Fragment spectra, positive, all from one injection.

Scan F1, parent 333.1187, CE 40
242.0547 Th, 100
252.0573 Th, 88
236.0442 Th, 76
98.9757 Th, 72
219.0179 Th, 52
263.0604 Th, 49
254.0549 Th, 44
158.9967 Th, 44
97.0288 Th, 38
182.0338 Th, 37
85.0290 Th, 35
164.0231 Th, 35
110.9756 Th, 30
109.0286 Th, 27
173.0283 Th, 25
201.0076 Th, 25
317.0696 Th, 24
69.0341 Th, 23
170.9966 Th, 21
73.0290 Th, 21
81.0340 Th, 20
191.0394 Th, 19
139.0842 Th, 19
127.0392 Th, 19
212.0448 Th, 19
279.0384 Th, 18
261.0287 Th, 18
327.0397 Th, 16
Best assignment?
Low-mass fragments fit 127.0392 C6H7O3+, 109.0286 C6H5O2+, 97.0288 C5H5O2+, 85.0290 C4H5O2+, 81.0340 C5H5O+, 73.0290 C3H5O2+, 69.0341 C4H5O+. No confident formula. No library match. The spectrum may be mixed. It comes off at 288 s.

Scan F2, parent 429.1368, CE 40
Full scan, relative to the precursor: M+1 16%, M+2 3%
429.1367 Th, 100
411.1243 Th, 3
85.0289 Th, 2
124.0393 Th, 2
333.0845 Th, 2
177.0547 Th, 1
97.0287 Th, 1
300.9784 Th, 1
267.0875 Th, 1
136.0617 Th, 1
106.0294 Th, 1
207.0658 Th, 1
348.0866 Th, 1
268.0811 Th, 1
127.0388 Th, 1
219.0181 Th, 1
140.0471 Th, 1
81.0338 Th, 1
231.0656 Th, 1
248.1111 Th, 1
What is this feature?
Low-mass fragments fit 97.0287 C5H5O2+, 85.0289 C4H5O2+, 81.0338 C5H5O+. No confident formula. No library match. It comes off at 287 s.

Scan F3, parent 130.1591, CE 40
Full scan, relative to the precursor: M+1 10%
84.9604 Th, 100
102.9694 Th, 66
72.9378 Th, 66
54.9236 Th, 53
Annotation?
Ion formula C8H20N+; adduct and structure open. Much of the strong signal is not assigned to this ion. It comes off at 288 s.

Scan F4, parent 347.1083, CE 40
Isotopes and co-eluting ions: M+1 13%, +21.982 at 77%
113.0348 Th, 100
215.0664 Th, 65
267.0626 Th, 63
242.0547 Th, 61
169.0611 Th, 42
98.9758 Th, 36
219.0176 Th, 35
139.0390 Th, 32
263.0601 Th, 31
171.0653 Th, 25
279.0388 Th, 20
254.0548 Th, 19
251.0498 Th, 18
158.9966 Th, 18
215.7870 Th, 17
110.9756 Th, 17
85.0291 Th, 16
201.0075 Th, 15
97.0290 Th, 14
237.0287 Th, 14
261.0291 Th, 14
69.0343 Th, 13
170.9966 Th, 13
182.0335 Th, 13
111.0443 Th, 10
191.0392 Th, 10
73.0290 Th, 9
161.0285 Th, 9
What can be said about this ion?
Ion C13H19N2O9+, likely [M+H]+ of C13H18N2O9; structure open. Confidence 0.75. It comes off at 288 s.
Peak assignments: m/z 279.0388 C12H9NO7+•; m/z 267.0626 C11H11N2O6+ (C2H8O3 lost); m/z 254.0548 C10H10N2O6+•; m/z 242.0547 C9H10N2O6+•; m/z 215.0664 C8H11N2O5+; m/z 182.0335 C7H6N2O4+•; m/z 171.0653 C8H11O4+; m/z 169.0611 C7H9N2O3+; m/z 139.0390 C7H7O3+; m/z 113.0348 C4H5N2O2+; m/z 111.0443 C6H7O2+; m/z 97.0290 C5H5O2+; m/z 85.0291 C4H5O2+; m/z 73.0290 C3H5O2+; m/z 69.0343 C4H5O+

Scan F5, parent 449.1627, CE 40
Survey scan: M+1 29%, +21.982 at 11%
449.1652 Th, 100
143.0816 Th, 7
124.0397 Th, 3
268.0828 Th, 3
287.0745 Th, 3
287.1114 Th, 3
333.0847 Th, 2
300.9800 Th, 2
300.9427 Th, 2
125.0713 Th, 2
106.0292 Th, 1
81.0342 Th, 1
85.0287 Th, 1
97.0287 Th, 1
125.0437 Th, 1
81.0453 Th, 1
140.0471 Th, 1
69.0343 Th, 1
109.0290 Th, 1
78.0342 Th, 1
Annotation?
Neutral losses: C6H10O5 to 287.1114. Low-mass fragments fit 143.0816 C6H11N2O2+, 125.0713 C6H9N2O+, 124.0397 C6H6NO2+, 109.0290 C6H5O2+, 97.0287 C5H5O2+, 85.0287 C4H5O2+, 81.0453 C4H5N2+, 81.0342 C5H5O+, 78.0342 C5H4N+, 69.0343 C4H5O+. Candidate ion formulas, none certain: C15H25N6O10+ 0.40. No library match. It comes off at 288 s.

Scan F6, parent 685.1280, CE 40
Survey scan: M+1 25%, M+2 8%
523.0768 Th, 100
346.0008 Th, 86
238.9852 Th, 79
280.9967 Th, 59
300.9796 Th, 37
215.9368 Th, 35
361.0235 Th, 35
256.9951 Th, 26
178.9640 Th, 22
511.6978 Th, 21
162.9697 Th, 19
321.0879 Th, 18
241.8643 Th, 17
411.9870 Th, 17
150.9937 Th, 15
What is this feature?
Neutral losses: C6H10O5 to 523.0768, C12H20O10 to 361.0235. No confident formula. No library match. It comes off at 286 s.

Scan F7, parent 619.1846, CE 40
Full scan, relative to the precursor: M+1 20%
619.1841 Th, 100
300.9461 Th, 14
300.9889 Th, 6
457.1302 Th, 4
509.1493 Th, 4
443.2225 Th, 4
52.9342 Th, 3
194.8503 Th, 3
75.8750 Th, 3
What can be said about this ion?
Ion C24H36NaO17+, likely [M+Na]+ of C24H36O17; structure open. Confidence 0.74. It comes off at 287 s.
Peak assignments: m/z 619.1841 precursor; m/z 300.9889 C3H9O16+

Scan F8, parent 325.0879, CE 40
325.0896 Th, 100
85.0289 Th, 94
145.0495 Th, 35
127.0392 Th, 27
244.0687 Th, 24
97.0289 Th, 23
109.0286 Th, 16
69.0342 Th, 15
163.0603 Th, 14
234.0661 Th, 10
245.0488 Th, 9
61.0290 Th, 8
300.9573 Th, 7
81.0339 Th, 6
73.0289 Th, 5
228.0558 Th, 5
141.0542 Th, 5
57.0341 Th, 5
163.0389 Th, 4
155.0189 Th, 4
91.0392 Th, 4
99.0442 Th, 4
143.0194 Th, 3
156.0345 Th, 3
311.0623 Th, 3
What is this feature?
Ion formula probably C13H18NaO8+. A better scan would help confirm this. Confidence 0.64. The spectrum may be mixed. It comes off at 287 s.
Peak assignments: m/z 325.0896 precursor; m/z 163.0603 C6H11O5+; m/z 163.0389 C9H7O3+; m/z 155.0189 C3H7O7+; m/z 145.0495 C6H9O4+; m/z 141.0542 C7H9O3+; m/z 127.0392 C6H7O3+; m/z 109.0286 C6H5O2+; m/z 99.0442 C5H7O2+; m/z 97.0289 C5H5O2+; m/z 91.0392 C3H7O3+; m/z 85.0289 C4H5O2+; m/z 81.0339 C5H5O+; m/z 73.0289 C3H5O2+; m/z 69.0342 C4H5O+; m/z 61.0290 C2H5O2+; m/z 57.0341 C3H5O+

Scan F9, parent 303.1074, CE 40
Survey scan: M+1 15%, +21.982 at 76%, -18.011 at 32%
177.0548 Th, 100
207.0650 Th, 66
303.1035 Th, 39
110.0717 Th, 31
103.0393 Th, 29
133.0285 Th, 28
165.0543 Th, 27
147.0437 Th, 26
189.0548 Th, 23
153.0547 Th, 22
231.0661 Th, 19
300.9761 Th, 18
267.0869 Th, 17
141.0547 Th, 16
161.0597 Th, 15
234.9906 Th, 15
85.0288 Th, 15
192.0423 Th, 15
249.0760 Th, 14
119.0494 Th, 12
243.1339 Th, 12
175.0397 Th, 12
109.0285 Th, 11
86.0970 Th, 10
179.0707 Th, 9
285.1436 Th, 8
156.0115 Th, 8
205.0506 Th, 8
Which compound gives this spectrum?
Neutral losses: 2 H2O to 267.0869, 3 H2O to 249.0760, C6H10O5 to 141.0547. Low-mass fragments fit 110.0717 C5H8N3+, 103.0393 C4H7O3+, 86.0970 C5H12N+, 85.0288 C4H5O2+. Commonly read as 110.0717 (histidine immonium), though other structures fit. No confident formula. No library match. It comes off at 285 s.

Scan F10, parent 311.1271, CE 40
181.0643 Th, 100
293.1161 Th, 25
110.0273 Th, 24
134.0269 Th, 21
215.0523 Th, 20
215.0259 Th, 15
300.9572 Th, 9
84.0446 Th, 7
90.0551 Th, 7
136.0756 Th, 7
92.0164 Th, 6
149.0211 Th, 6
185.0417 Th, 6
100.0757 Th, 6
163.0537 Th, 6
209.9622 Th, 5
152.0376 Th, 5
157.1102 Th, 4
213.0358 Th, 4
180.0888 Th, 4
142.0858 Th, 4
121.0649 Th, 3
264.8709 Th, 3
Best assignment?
Ion C11H23N2O6S+, likely [M+H]+ of C11H22N2O6S; structure open. Confidence 0.87. The spectrum may be mixed. It comes off at 289 s.
Peak assignments: m/z 293.1161 C11H21N2O5S+ (H2O lost); m/z 215.0259 C8H9NO4S+•; m/z 181.0643 C5H13N2O3S+; m/z 163.0537 C5H11N2O2S+; m/z 152.0376 C4H10NO3S+; m/z 136.0756 C8H10NO+; m/z 134.0269 C4H8NO2S+; m/z 110.0273 C2H8NO2S+; m/z 100.0757 C5H10NO+; m/z 92.0164 C2H6NOS+; m/z 90.0551 C3H8NO2+; m/z 84.0446 C4H6NO+
Structure candidates for C11H22N2O6S [M+H]+, most likely first: CC(C)(CO)C(O)C(=O)NCCC(=O)NCCS(=O)O (in silico): 22%; other: 78%

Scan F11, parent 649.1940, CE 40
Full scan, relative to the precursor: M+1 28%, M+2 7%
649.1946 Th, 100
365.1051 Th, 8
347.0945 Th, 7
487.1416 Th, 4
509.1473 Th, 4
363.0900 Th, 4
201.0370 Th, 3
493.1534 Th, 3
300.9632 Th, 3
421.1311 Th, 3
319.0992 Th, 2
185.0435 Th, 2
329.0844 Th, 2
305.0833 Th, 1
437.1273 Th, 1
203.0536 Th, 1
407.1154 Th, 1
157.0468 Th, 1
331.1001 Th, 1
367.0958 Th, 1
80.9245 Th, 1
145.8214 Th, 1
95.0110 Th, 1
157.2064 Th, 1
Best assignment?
Tentatively COc1cc(OC2OC(COC3OC(COC4OC(CO)C(O)C(O)C4O)C(O)C(O)C3O)C(O)C(O)C2O)ccc1O or a related isomer (C25H38O18, [M+Na]+). Confidence 0.52. It comes off at 285 s.
Peak assignments: m/z 649.1946 precursor; m/z 509.1473 C18H30NaO15+; m/z 493.1534 C18H30NaO14+; m/z 487.1416 C19H28NaO13+; m/z 437.1273 C15H26NaO13+; m/z 421.1311 C15H26NaO12+; m/z 407.1154 C14H24NaO12+; m/z 365.1051 C12H22NaO11+; m/z 363.0900 C12H20NaO11+; m/z 347.0945 C12H20NaO10+; m/z 331.1001 C12H20NaO9+; m/z 329.0844 C12H18NaO9+; m/z 203.0536 C6H12NaO6+; m/z 201.0370 C6H10NaO6+; m/z 185.0435 C6H10NaO5+; m/z 157.0468 C5H10NaO4+; m/z 95.0110 C3H4NaO2+

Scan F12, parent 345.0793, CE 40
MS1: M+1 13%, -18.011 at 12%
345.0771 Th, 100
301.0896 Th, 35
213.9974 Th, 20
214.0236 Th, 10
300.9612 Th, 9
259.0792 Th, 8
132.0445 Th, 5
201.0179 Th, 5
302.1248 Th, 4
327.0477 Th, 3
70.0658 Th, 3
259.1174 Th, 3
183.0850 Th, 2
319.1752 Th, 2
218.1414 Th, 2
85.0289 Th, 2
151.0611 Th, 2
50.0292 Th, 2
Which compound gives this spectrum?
Neutral losses: CO2 to 301.0896, C3H2O3 to 259.0792. Low-mass fragments fit 85.0289 C4H5O2+, 70.0658 C4H8N+. No confident formula. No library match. It comes off at 289 s.

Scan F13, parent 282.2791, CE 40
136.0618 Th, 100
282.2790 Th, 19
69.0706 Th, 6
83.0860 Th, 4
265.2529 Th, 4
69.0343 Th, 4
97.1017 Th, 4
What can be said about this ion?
Ion formula probably C18H36NO+. Much of the strong signal is not assigned to this ion. The spectrum may be mixed. It comes off at 287 s.

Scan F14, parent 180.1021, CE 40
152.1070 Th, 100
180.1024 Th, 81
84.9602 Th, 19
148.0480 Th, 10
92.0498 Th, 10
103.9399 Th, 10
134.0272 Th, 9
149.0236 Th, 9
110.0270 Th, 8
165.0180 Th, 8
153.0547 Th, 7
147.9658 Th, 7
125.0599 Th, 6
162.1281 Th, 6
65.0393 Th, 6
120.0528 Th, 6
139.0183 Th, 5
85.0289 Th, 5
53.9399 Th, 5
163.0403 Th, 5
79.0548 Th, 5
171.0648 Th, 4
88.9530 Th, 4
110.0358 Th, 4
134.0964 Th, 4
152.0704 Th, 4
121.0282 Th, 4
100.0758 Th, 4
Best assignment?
[M+H]+ of C10H13NO2, probably fusaric acid, CCCCc1ccc(C(=O)O)nc1. Confidence 0.71. The spectrum may be mixed. It comes off at 289 s.
Peak assignments: m/z 180.1024 precursor; m/z 152.1070 C9H14NO+ (CO lost); m/z 152.0704 C8H10NO2+ (C2H4 lost); m/z 134.0964 C9H12N+ (CH2O2 lost); m/z 125.0599 C7H9O2+ (C3H5N lost); m/z 121.0282 C7H5O2+ (C3H9N lost); m/z 92.0498 C6H6N+ (C4H8O2 lost); m/z 85.0289 C4H5O2+ (C6H9N lost); m/z 79.0548 C6H7+; m/z 65.0393 C5H5+
Structure candidates for C10H13NO2 [M+H]+, most likely first: fusaric acid, CCCCc1ccc(C(=O)O)nc1: 71%; other: 29%

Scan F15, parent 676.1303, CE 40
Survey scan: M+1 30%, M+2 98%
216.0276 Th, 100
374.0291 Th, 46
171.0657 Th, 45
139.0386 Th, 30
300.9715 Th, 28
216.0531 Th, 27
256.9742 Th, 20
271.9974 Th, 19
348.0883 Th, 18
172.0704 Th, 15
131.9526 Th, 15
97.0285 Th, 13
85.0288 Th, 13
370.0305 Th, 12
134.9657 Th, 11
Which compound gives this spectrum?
Low-mass fragments fit 97.0285 C5H5O2+, 85.0288 C4H5O2+. No confident formula. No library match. It comes off at 287 s.

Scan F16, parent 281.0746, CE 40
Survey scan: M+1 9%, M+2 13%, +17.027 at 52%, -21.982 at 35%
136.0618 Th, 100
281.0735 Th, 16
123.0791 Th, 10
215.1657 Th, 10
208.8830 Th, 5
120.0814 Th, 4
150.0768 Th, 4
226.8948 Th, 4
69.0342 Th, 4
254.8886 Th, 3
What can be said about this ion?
Reads as inorganic or metal-containing ion. A better scan would help confirm this. Confidence 0.78. It comes off at 289 s.

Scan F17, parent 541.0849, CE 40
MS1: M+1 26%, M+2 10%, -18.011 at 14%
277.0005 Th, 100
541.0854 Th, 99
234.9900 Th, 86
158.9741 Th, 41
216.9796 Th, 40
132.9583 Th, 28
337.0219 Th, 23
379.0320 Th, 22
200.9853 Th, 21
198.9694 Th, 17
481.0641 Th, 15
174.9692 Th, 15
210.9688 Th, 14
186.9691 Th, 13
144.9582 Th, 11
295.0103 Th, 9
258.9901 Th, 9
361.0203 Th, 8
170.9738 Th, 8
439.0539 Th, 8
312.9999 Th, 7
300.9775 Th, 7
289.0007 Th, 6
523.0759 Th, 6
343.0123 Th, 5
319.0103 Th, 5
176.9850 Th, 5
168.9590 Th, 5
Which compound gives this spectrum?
Neutral losses: C2H4O2 to 481.0641, C6H10O5 to 379.0320, C12H20O10 to 216.9796. Candidate ion formulas, none certain: C17H28NaO14P2+ 0.24. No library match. It comes off at 285 s.

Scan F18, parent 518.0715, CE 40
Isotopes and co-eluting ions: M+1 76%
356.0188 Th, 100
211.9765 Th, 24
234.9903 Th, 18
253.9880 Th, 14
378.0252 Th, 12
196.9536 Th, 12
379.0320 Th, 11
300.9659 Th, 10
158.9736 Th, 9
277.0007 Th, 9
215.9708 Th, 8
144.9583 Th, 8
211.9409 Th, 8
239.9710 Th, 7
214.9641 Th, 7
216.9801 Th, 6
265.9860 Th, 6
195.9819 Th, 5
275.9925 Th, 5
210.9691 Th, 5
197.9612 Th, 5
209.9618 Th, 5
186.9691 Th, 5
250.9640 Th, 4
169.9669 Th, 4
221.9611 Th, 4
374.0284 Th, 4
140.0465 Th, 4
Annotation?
Reads as inorganic or metal-containing ion. Confidence 0.80. It comes off at 285 s.

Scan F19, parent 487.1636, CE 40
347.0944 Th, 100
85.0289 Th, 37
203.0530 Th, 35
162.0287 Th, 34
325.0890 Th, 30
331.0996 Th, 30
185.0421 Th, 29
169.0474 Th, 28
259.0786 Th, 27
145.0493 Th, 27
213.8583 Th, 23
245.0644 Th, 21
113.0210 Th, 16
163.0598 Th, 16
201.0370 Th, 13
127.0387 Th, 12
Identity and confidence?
Low-mass fragments fit 85.0289 C4H5O2+. No confident formula. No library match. The spectrum may be mixed. It comes off at 287 s.

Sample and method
Organism: Triticum aestivum
Instrument: Thermo Q Exactive HF-X Orbitrap
Sample metadata: method: positive polarity, C18; strain: Zhengmai 7698; extract: 80% methanol; material: grain; sample source: wheat grains; cultivar: ZM7698
Dataset: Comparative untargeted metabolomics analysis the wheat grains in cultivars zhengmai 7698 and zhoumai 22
